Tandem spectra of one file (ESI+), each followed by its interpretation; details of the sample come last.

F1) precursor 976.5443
[71.085,453][C5H11+] [81.033,60][C5H5O+] [85.028,940][C4H5O2+] [99.080,1000][C6H11O+] [109.028,333][C6H5O2+] [127.039,418][C6H7O3+] [141.091,34] [169.049,81][C8H9O4+]
[211.060,243][C10H11O5+] [225.112,72][C12H17O4+] [285.133,85][C14H21O6+] [341.195,87][C18H29O6+]
Identity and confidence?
C48H82NO19+; most likely C48H78O19 as [M+NH4]+. No structure assigned. RT = 556 s

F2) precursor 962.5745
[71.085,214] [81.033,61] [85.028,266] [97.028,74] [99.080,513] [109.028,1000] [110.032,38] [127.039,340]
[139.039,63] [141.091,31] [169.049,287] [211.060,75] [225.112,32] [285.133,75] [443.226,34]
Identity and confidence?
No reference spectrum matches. No formula scored well. Small ions: 169.049 C8H9O4+, 139.039 C7H7O3+, 127.039 C6H7O3+, 109.028 C6H5O2+, 99.080 C6H11O+, 97.028 C5H5O2+, 85.028 C4H5O2+, 81.033 C5H5O+, 71.085 C5H11+. RT = 556 s

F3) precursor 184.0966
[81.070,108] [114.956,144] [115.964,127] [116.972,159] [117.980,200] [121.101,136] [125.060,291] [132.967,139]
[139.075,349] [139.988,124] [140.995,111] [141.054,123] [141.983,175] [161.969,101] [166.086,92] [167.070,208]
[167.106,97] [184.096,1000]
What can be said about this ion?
Composition C9H14NO3+; not identified further. RT = 559 s

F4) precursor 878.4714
[67.054,70][C5H7+] [71.085,400][C5H11+] [81.033,92][C5H5O+] [81.070,86][C6H9+] [93.070,40][C7H9+] [95.085,62][C7H11+] [97.028,61][C5H5O2+] [99.080,777][C6H11O+]
[109.028,1000][C6H5O2+] [110.032,34] [127.039,414][C6H7O3+] [139.039,54][C7H7O3+] [169.049,250][C8H9O4+] [187.060,42][C8H11O5+] [285.133,152][C14H21O6+] [597.486,44][C39H65O4+]
What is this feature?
C42H72NO18+; most likely C42H68O18 as [M+NH4]+. No structure assigned. RT = 560 s

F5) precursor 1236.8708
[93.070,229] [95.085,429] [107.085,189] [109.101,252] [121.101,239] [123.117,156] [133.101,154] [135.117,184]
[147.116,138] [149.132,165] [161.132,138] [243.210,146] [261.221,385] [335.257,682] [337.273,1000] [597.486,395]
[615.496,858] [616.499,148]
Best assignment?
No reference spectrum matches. No formula scored well. Small ions: 161.132 C12H17+, 149.132 C11H17+, 147.116 C11H15+, 135.117 C10H15+, 133.101 C10H13+, 123.117 C9H15+, 121.101 C9H13+, 109.101 C8H13+, 107.085 C8H11+, 95.085 C7H11+, 93.070 C7H9+. RT = 560 s

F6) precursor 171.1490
[55.054,19] [72.044,301][C3H6NO+ loss of C6H13N] [83.085,71][C6H11+ loss of C3H8N2O] [89.071,563][C3H9N2O+ loss of C6H10] [100.112,66][C6H14N+ loss of C3H5NO] [130.050,21] [130.159,30] [171.149,1000][precursor]
Annotation?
Tentatively 3-Cyclohexyl-1,1-dimethylurea, CN(C)C(=O)NC1CCCCC1 (C9H18N2O, [M+H]+). RT = 562 s.
Structure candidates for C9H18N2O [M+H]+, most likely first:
- 3-Cyclohexyl-1,1-dimethylurea, CN(C)C(=O)NC1CCCCC1 (52%)
- something else (48%)

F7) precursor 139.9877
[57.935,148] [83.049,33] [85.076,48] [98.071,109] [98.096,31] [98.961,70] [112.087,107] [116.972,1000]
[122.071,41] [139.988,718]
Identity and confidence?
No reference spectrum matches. No formula scored well. RT = 563 s

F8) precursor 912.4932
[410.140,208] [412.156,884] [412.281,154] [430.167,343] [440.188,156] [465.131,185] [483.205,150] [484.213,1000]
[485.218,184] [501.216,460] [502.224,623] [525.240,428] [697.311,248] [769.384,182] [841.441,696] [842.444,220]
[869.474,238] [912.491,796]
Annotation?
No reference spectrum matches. No formula scored well. RT = 564 s

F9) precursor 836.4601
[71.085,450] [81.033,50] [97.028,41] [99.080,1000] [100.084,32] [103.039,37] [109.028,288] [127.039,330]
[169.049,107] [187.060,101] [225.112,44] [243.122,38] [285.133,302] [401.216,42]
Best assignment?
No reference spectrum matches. No formula scored well. Small ions: 169.049 C8H9O4+, 127.039 C6H7O3+, 109.028 C6H5O2+, 99.080 C6H11O+, 81.033 C5H5O+, 71.085 C5H11+. RT = 565 s

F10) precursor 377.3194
[57.070,329][C4H9+] [69.070,1000][C5H9+] [81.070,191][C6H9+] [83.085,281][C6H11+] [95.085,55][C7H11+] [109.101,76][C8H13+] [125.132,125][C9H17+] [157.101,106][C12H13+]
[183.117,109][C14H15+] [199.148,53][C15H19+] [211.147,56][C16H19+] [251.179,204][C19H23+] [252.186,133][C19H24+•] [253.194,133][C19H25+] [265.062,327] [293.226,116][C22H29+ loss of C6H12]
[321.124,221] [377.319,613][precursor]
Best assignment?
C28H41+; most likely C28H44O2 as [M+H-2H2O]+. No structure assigned. Class: Steroids and steroid derivatives. RT = 565 s.
Structure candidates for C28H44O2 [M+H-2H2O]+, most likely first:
- 5,6-Epoxyergosterol, CC(C)C(C)C=CC(C)C1CCC2C3=CC4OC45CC(O)CCC5(C)C3CCC21C (20%)
- CC(C)C(C)C=CC(C)C1CCC2C3=CCC4(O)CC(O)CCC4(C)C3=CCC21C (in silico) (4%)
- CC(C)C(C)C=CC(C)C1CCC2C3=CC(O)C4=CC(O)CCC4(C)C3CCC21C (in silico) (4%)
- something else (72%)

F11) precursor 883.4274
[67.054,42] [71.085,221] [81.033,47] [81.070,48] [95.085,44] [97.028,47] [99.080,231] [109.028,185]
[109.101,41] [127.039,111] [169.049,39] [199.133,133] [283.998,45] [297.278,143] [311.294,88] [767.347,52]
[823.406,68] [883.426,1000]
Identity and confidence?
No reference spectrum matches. No formula scored well. Losses from the precursor: C2H4O2 to 823.406. Small ions: 169.049 C8H9O4+, 127.039 C6H7O3+, 109.101 C8H13+, 109.028 C6H5O2+, 99.080 C6H11O+, 97.028 C5H5O2+, 95.085 C7H11+, 81.070 C6H9+, 81.033 C5H5O+, 71.085 C5H11+, 67.054 C5H7+. RT = 566 s

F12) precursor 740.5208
[67.054,53][C5H7+] [69.070,39] [81.070,73][C6H9+] [95.085,64][C7H11+] [109.101,31] [306.279,1000][C20H36NO+] [307.282,135] [337.273,241][C21H37O3+]
[338.277,35] [599.502,63][C39H67O4+]
What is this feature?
C41H75NO8P+; most likely C41H74NO8P as [M+H]+. No structure assigned. RT = 566 s.
Structure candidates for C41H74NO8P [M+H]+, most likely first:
- LNAPE 18:2/N-18:2, CCCCCC=CCC=CCCCCCCCC(=O)NCCOP(=O)(O)OCC(O)COC(=O)CCCCCCCC=CCC=CCCCCC (30%)
- something else (70%)

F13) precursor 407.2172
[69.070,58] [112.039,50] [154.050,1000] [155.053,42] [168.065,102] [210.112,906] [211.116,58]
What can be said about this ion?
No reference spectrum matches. No formula scored well. Small ions: 168.065 C8H10NO3+, 154.050 C7H8NO3+, 69.070 C5H9+. RT = 568 s

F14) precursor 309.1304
[57.070,6][C4H9+] [59.049,18][C3H7O+] [69.070,10][C5H9+] [70.037,6] [81.070,8][C6H9+] [83.085,7][C6H11+] [95.085,8][C7H11+] [98.060,12]
[117.091,5][C6H13O2+] [136.062,9] [309.130,1000][precursor]
Annotation?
Ion formula probably C14H22NaO6+. RT = 569 s

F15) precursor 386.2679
[95.085,73][C7H11+] [119.085,51][C9H11+] [135.117,48][C10H15+] [170.117,445][C9H16NO2+] [173.132,277][C13H17+] [175.148,107][C13H19+] [182.118,61][C10H16NO2+] [189.163,66][C14H21+]
[191.179,149][C14H23+] [196.096,84][C10H14NO3+] [196.133,225][C11H18NO2+] [199.148,83][C15H19+] [214.107,842] [215.110,52] [311.186,49] [368.258,549][C24H34NO2+ loss of H2O]
[369.261,88] [386.268,1000][precursor]
Which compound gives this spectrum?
C24H36NO3+; most likely C24H35NO3 as [M+H]+. No structure assigned. RT = 570 s

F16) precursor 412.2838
[143.085,82][C11H11+] [170.117,167][C9H16NO2+] [182.117,686][C10H16NO2+] [183.120,48] [196.096,97][C10H14NO3+] [196.133,80][C11H18NO2+] [201.163,48][C15H21+] [213.163,150][C16H21+]
[214.107,1000] [215.110,65] [217.195,91][C16H25+] [224.164,62][C13H22NO2+] [225.163,107][C17H21+] [231.174,90][C16H23O+] [384.289,97][C25H38NO2+ loss of CO] [394.273,299][C26H36NO2+ loss of H2O]
[395.277,59] [412.283,667][precursor]
Which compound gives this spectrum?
Composition C26H38NO3+; not identified further. RT = 570 s

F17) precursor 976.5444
[71.085,349][C5H11+] [81.033,74][C5H5O+] [97.028,81][C5H5O2+] [99.080,956][C6H11O+] [109.028,1000][C6H5O2+] [127.039,440][C6H7O3+] [139.039,59][C7H7O3+] [169.049,240][C8H9O4+]
[225.111,70][C12H17O4+]
Best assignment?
C48H82NO19+; most likely C48H78O19 as [M+NH4]+. No structure assigned. RT = 571 s

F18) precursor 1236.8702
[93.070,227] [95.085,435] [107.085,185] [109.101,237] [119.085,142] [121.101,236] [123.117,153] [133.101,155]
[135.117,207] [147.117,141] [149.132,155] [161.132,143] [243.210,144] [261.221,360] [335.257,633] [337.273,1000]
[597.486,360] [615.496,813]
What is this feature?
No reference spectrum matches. No formula scored well. Small ions: 161.132 C12H17+, 149.132 C11H17+, 147.117 C11H15+, 135.117 C10H15+, 133.101 C10H13+, 123.117 C9H15+, 121.101 C9H13+, 119.085 C9H11+, 109.101 C8H13+, 107.085 C8H11+, 95.085 C7H11+, 93.070 C7H9+. RT = 572 s

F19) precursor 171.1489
[55.054,19] [72.044,299][C3H6NO+ loss of C6H13N] [83.085,70][C6H11+ loss of C3H8N2O] [89.071,585][C3H9N2O+ loss of C6H10] [100.112,58][C6H14N+ loss of C3H5NO] [130.159,27] [171.149,1000][precursor]
What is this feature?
Tentatively 3-Cyclohexyl-1,1-dimethylurea, CN(C)C(=O)NC1CCCCC1 (C9H18N2O, [M+H]+). RT = 572 s.
Structure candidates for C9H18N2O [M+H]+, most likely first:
- 3-Cyclohexyl-1,1-dimethylurea, CN(C)C(=O)NC1CCCCC1 (52%)
- something else (48%)

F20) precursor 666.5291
[67.054,952][C5H7+] [69.070,336][C5H9+] [79.054,241][C6H7+] [81.070,1000][C6H9+] [83.085,317][C6H11+] [93.070,519][C7H9+] [95.085,855][C7H11+] [107.085,363][C8H11+]
[109.101,723][C8H13+] [121.101,299][C9H13+] [133.101,245][C10H13+] [135.117,257][C10H15+] [149.132,302][C11H17+] [229.143,310][C12H21O4+] [277.216,292][C18H29O2+] [337.273,977][C21H37O3+]
[491.372,707][C30H51O5+] [531.403,974]
What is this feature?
C39H72NO7+; most likely C39H68O7 as [M+NH4]+. No structure assigned. This ion alone may not settle the call. RT = 573 s

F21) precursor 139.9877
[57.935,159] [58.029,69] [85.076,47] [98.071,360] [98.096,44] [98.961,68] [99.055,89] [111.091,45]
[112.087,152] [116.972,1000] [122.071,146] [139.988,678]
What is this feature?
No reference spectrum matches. No formula scored well. RT = 574 s

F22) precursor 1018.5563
[71.085,159][C5H11+] [81.033,65][C5H5O+] [97.028,61][C5H5O2+] [99.080,337][C6H11O+] [109.028,1000][C6H5O2+] [127.039,336][C6H7O3+] [139.039,65][C7H7O3+] [141.091,171][C8H13O2+]
[169.049,314][C8H9O4+] [267.122,47][C14H19O5+] [299.203,44]
Best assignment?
C50H84NO20+; most likely C50H80O20 as [M+NH4]+. No structure assigned. RT = 575 s

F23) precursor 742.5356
[67.054,118][C5H7+] [69.070,111][C5H9+] [81.070,153][C6H9+] [83.085,92][C6H11+] [93.070,53][C7H9+] [95.085,163][C7H11+] [97.101,57][C7H13+] [109.101,85][C8H13+]
[121.101,62][C9H13+] [306.278,1000][C20H36NO+] [307.282,276] [308.294,481][C20H38NO+] [309.297,61] [337.273,209][C21H37O3+] [338.276,60] [339.288,332][C21H39O3+]
[601.518,289][C39H69O4+] [602.521,69]
Identity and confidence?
Tentatively LNAPE 18:1/N-18:2, CCCCCC=CCC=CCCCCCCCC(=O)NCCOP(=O)(O)OCC(O)COC(=O)CCCCCCCC=CCCCCCCCC or a related isomer (C41H76NO8P, [M+H]+). RT = 577 s.
Structure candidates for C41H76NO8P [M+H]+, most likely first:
- LNAPE 18:1/N-18:2, CCCCCC=CCC=CCCCCCCCC(=O)NCCOP(=O)(O)OCC(O)COC(=O)CCCCCCCC=CCCCCCCCC (56%)
- something else (44%)

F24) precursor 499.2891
[57.070,39] [71.085,532][C5H11+] [74.096,40] [81.034,80][C5H5O+] [97.028,70][C5H5O2+] [99.080,582][C6H11O+] [109.028,1000][C6H5O2+] [116.107,47]
[127.039,868][C6H7O3+] [139.039,50][C7H7O3+] [167.033,161][C8H7O4+] [169.049,317][C8H9O4+] [225.112,43][C12H17O4+]
What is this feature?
Ion formula probably C26H43O9+. RT = 577 s.
Structure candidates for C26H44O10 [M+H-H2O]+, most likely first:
- CCC(C)CC(=O)OC1C(O)OC(COC(C)=O)C(OC(=O)CC(C)CC)C1OC(=O)CC(C)CC (20%)
- CCCCCC(=O)OC1C(O)OC(COC(C)=O)C(OC(=O)CCCCC)C1OC(=O)CCCCC (10%)
- something else (70%)

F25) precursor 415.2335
[58.065,1000][C3H8N+] [107.049,386][C7H7O+] [119.085,500][C9H11+] [170.117,115][C9H16NO2+] [171.149,276][C9H19N2O+] [189.102,145][C11H13N2O+] [199.144,207][C10H19N2O2+] [200.091,333][C9H14NO4+]
[214.107,300][C10H16NO4+] [215.110,113] [217.097,157][C12H13N2O2+] [238.155,134][C12H20N3O2+] [256.180,216][C16H22N3+] [302.150,183][C16H20N3O3+] [312.170,584][C18H22N3O2+] [330.180,138][C18H24N3O3+ loss of C4H7NO]
[398.269,334] [415.232,319][precursor]
What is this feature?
Likely Tentoxin, CC(C)CC1NC(=O)C(C)N(C)C(=O)CNC(=O)C(=Cc2ccccc2)N(C)C1=O or a close isomer (C22H30N4O4, [M+H]+). Class: Carboxylic acids and derivatives. RT = 578 s.
Structure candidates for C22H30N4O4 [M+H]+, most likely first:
- Tentoxin, CC(C)CC1NC(=O)C(C)N(C)C(=O)CNC(=O)C(=Cc2ccccc2)N(C)C1=O (70%)
- CC(C)CC1NC(=O)C(=Cc2ccccc2)N(C)C(=O)CNC(=O)C(C)N(C)C1=O (3%)
- something else (27%)

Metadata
Organism: Alternaria
Acquired on: Q Exactive
Time: 3 weeks
Material: fungal culture extract
Extract: ethyl acetate
Method: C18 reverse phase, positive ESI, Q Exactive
Dataset: Chemical and Genetic Fungal Diversity
Keywords: LCMS, ALTERNARIA
Repository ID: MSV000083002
